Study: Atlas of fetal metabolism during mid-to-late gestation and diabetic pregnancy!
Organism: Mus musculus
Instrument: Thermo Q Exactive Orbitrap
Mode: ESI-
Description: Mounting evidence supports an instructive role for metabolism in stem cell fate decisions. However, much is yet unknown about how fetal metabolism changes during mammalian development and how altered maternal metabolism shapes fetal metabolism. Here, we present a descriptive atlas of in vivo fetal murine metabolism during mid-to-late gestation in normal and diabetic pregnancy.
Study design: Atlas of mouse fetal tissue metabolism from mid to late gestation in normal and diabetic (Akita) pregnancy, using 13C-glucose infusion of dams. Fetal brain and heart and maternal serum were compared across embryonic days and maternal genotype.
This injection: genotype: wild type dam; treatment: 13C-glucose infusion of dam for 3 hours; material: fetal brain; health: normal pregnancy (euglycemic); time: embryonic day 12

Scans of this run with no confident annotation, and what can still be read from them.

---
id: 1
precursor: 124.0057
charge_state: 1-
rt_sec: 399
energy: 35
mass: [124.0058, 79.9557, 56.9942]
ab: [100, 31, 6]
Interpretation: Reads as inorganic or metal-containing ion. This scan alone may not settle the call. Estimated probability 0.78.

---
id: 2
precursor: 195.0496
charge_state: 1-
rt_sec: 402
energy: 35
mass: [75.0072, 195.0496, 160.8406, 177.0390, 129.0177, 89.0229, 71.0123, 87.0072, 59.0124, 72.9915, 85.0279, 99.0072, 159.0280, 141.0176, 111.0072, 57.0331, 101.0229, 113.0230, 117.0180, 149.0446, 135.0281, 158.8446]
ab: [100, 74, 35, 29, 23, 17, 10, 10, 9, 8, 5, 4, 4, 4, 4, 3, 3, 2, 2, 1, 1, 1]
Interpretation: Tentatively Gluconic acid, O=C(O)C(O)C(O)C(O)C(O)CO or a related isomer (C6H12O7, [M-H]-). Much of the strong signal is not assigned to this ion.

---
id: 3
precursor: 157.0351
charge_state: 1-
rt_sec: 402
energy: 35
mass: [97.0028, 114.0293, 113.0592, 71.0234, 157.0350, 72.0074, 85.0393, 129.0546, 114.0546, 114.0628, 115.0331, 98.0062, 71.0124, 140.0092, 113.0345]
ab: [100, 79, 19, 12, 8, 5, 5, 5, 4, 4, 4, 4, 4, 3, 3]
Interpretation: Best ion formula, uncertain: C4H5N4O3-. The call may need more than this one scan. Much of the strong signal is not assigned to this ion.

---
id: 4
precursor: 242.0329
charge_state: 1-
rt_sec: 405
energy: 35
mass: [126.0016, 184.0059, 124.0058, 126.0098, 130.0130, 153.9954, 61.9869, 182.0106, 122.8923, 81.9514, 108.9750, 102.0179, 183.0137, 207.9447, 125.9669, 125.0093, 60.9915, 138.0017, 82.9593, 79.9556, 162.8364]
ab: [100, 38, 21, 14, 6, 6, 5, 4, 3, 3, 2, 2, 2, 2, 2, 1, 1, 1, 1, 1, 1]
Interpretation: Reads as iron adduct ion (FeC6H15N2O3Na-). Estimated probability 0.64.

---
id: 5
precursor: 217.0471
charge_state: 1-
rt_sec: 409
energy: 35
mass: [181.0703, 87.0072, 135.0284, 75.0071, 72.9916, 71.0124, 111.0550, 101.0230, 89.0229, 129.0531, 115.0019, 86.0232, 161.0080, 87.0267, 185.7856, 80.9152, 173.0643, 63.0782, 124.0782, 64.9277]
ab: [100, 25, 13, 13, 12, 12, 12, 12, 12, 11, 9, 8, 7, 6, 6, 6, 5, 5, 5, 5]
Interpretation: Best ion formula, uncertain: C6H14ClO6-.

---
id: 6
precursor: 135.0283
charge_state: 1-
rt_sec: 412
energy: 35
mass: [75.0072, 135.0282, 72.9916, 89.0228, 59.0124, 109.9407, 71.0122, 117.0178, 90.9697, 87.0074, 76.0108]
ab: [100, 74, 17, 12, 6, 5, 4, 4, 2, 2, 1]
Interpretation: Precursor loses CH2O2 to 89.0228, C2H4O2 to 75.0072. No formula scored well. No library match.

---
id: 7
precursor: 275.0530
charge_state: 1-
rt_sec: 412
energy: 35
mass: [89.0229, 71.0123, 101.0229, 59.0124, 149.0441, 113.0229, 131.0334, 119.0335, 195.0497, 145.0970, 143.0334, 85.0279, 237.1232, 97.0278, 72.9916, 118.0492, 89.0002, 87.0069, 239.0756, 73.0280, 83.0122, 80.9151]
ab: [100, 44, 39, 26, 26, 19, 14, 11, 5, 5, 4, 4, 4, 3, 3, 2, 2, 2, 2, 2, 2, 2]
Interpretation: Best ion formula, uncertain: C8H16ClO8-. Much of the strong signal is not assigned to this ion.

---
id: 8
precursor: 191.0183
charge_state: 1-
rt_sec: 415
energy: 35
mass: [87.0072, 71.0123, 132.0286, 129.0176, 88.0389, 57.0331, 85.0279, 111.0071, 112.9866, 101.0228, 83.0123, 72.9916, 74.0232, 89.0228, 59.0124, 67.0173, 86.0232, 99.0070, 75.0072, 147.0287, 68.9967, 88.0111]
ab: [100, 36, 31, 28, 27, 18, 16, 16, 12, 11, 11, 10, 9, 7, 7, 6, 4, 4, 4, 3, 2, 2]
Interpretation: Composition C6H7O7-; not identified further. This scan alone may not settle the call. Much of the strong signal is not assigned to this ion.

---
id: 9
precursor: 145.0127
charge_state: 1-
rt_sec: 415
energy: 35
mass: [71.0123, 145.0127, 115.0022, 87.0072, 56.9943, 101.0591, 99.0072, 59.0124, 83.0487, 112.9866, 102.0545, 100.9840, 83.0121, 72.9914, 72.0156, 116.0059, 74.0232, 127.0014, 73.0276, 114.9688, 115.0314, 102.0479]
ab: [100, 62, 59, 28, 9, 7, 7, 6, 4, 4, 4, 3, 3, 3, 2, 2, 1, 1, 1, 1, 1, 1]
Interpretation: Precursor loses CH2O to 115.0022, C2H2O3 to 71.0123. No formula scored well. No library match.

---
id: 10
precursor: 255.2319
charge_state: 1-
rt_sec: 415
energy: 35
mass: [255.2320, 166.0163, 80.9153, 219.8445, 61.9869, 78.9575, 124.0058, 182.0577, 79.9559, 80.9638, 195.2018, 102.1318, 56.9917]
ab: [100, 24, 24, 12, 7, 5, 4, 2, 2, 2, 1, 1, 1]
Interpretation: Best ion formula, uncertain: C16H31O2-.

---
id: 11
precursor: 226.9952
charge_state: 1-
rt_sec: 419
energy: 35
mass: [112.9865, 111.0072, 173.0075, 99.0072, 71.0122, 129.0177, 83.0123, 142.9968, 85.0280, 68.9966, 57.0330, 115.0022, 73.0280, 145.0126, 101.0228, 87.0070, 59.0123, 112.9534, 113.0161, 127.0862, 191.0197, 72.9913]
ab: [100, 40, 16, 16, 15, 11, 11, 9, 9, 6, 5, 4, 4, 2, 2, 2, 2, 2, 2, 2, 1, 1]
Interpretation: Best ion formula, uncertain: C6H8ClO7-. This ion alone may not settle the call. Much of the strong signal is not assigned to this ion.

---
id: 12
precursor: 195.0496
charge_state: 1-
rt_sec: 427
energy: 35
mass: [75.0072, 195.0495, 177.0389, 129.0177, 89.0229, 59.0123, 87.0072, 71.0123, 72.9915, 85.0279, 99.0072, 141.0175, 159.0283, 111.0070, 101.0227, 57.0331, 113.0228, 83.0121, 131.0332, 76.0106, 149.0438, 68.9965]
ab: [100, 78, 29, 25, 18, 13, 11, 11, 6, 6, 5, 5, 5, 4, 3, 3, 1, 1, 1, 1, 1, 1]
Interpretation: Best ion formula, uncertain: C6H11O7-. This scan alone may not settle the call. Much of the strong signal is not assigned to this ion.

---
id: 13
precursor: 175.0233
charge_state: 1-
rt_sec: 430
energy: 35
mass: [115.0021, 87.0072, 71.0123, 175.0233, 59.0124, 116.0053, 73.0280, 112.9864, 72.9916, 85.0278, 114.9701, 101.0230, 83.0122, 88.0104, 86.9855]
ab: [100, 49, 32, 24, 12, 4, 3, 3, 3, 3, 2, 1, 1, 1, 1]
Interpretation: Best ion formula, uncertain: C6H7O6-. This ion alone may not settle the call. Much of the strong signal is not assigned to this ion.

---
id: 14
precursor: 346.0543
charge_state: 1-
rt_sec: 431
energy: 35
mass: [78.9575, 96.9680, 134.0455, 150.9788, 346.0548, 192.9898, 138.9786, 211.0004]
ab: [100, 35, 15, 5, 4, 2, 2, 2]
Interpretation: Best ion formula, uncertain: C10H13N5O7P-. This scan alone may not settle the call. Much of the strong signal is not assigned to this ion.

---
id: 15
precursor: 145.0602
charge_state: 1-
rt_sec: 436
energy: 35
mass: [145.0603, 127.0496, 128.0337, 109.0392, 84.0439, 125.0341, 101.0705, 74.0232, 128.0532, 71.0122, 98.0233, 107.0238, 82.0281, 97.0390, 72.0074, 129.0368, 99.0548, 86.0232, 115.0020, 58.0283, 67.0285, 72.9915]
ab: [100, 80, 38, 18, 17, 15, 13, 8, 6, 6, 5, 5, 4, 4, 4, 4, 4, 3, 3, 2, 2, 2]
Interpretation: Precursor loses NH3 to 128.0337, H2O to 127.0496, 2 H2O to 109.0392, CO2 to 101.0705. No formula scored well. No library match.
